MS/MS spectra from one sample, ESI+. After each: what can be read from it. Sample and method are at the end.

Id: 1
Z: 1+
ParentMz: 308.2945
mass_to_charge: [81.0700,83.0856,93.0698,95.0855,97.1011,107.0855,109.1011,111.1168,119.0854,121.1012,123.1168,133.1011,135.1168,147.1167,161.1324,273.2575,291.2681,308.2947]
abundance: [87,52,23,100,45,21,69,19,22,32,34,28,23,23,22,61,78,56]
ion: ["C6H9+","C6H11+","C7H9+","C7H11+","C7H13+","C8H11+","C8H13+","C8H15+","C9H11+","C9H13+","C9H15+","C10H13+","C10H15+","C11H15+","C12H17+","C20H33+ (loss of H2O + NH3)","C20H35O+ (loss of NH3)","C20H38NO+ (precursor)"]
Result: A weak lead: FA 20:2 amide, C20H37NO, [M+H]+. (p = 0.50). Eluted at 11.0 min.

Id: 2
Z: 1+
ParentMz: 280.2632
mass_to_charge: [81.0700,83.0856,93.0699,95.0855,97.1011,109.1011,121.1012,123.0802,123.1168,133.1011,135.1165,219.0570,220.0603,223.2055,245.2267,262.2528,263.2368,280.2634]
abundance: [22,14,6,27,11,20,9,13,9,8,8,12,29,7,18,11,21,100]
ion: ["C6H9+","C6H11+","C7H9+","C7H11+","C7H13+","C8H13+","C9H13+","C8H11O+","C9H15+","C10H13+","C10H15+",null,null,"C15H27O+ (loss of C3H7N)","C18H29+ (loss of H2O + NH3)","C18H32N+ (loss of H2O)","C18H31O+ (loss of NH3)","C18H34NO+ (precursor)"]
Result: Composition C18H34NO+; not identified further. (p = 0.99). Eluted at 10.8 min.

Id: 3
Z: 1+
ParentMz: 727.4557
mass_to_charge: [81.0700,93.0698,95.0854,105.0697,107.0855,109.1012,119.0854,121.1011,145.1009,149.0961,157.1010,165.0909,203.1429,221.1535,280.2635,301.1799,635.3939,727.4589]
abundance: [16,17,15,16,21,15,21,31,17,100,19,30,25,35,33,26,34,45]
ion: ["C6H9+","C7H9+","C7H11+","C8H9+","C8H11+","C8H13+","C9H11+","C9H13+","C11H13+","C10H13O+","C12H13+","C10H13O2+","C14H19O+","C14H21O2+",null,"C19H25O3+","C39H55O7+ (loss of C7H8)","C46H63O7+ (precursor)"]
Result: Best ion formula, uncertain: C46H63O7+. This ion alone may not settle the call. (p = 0.61). Eluted at 11.0 min.

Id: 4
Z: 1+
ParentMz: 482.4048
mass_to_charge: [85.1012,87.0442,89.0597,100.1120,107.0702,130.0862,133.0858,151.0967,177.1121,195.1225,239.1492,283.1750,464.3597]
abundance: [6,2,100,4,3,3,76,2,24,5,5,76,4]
ion: ["C6H13+",null,null,null,null,null,null,null,null,"C8H19O5+","C10H23O6+","C12H27O7+",null]
Result: Likely formula C25H52O7 ([M+NH4]+, ion C25H56NO7+). Class: Organooxygen compounds. (p = 0.88). Eluted at 10.8 min.
Structure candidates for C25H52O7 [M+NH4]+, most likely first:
  CCCCCCCCCCCCCOCCOCCOCCOCCOCCOCCO, p=0.27
  CCCCCCCCCCCC(C)OCCOCCOCCOCCOCCOCCO (in silico), p=0.08
  something else, p=0.65

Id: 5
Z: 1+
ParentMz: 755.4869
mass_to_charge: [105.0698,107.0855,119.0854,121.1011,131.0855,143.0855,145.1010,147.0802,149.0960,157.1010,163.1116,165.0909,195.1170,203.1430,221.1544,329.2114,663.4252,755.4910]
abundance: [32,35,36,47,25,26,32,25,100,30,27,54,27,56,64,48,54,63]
ion: ["C8H9+","C8H11+","C9H11+","C9H13+","C10H11+","C11H11+","C11H13+","C10H11O+","C10H13O+","C12H13+","C11H15O+","C10H13O2+","C15H15+","C14H19O+","C14H21O2+","C21H29O3+","C41H59O7+ (loss of C7H8)","C48H67O7+ (precursor)"]
Result: Best ion formula, uncertain: C48H67O7+. A better scan would help confirm this. (p = 0.77). Eluted at 11.0 min.

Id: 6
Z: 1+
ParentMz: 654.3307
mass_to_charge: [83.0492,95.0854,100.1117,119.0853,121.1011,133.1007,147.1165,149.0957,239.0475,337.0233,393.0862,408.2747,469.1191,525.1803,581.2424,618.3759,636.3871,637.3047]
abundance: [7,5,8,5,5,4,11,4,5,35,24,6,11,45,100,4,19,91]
ion: ["C5H7O+","C7H11+",null,"C9H11+","C9H13+","C10H13+","C11H15+","C10H13O+","C11H12O4P+","C11H15O8P2+","C15H23O8P2+","C23H38NO5+",null,"C25H35O8P2+","C29H43O8P2+ (loss of C4H11N)",null,null,"C33H51O8P2+ (loss of NH3)"]
Result: [M+NH4]+ of C33H50O8P2; best candidate, uncertain: CC(C)(C)c1ccc(OP2(=O)OCC3(CO2)COP(=O)(Oc2ccc(C(C)(C)C)cc2C(C)(C)C)OC3)c(C(C)(C)C)c1. (p = 0.63). Eluted at 11.0 min.
Structure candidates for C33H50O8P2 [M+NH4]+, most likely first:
  CC(C)(C)c1ccc(OP2(=O)OCC3(CO2)COP(=O)(Oc2ccc(C(C)(C)C)cc2C(C)(C)C)OC3)c(C(C)(C)C)c1, p=0.63
  something else, p=0.37

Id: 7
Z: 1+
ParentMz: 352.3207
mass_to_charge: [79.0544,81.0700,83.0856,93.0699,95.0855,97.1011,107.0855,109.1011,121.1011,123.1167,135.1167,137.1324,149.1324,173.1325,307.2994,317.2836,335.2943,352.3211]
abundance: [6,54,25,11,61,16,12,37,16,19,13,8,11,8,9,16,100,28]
ion: ["C6H7+","C6H9+","C6H11+","C7H9+","C7H11+","C7H13+","C8H11+","C8H13+","C9H13+","C9H15+","C10H15+","C10H17+","C11H17+","C13H17+","C21H39O+ (loss of CH3NO)","C22H37O+ (loss of H2O + NH3)","C22H39O2+ (loss of NH3)","C22H42NO2+ (precursor)"]
Result: A weak lead: FA 22:3, C22H38O2, [M+NH4]+. (p = 0.55). Eluted at 10.8 min.

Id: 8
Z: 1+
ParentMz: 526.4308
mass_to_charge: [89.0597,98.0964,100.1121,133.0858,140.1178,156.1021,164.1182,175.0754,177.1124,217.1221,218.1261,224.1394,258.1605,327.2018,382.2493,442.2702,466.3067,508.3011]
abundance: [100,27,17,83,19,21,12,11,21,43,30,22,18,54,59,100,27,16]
ion: [null,null,null,null,null,"C8H14NO2+",null,"C11H11O2+",null,"C14H17O2+",null,null,null,"C14H31O8+",null,null,null,null]
Result: Best ion formula, uncertain: C27H60NO8+. (p = 0.58). Eluted at 10.8 min.

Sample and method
Source given for the study: environmental samples
MS platform: Q Exactive
Preparation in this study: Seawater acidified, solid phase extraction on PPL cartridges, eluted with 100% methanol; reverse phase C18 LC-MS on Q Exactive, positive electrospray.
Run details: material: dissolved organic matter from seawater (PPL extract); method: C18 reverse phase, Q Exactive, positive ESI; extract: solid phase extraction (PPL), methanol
Dataset: Lab ETNP 2017 and 2018
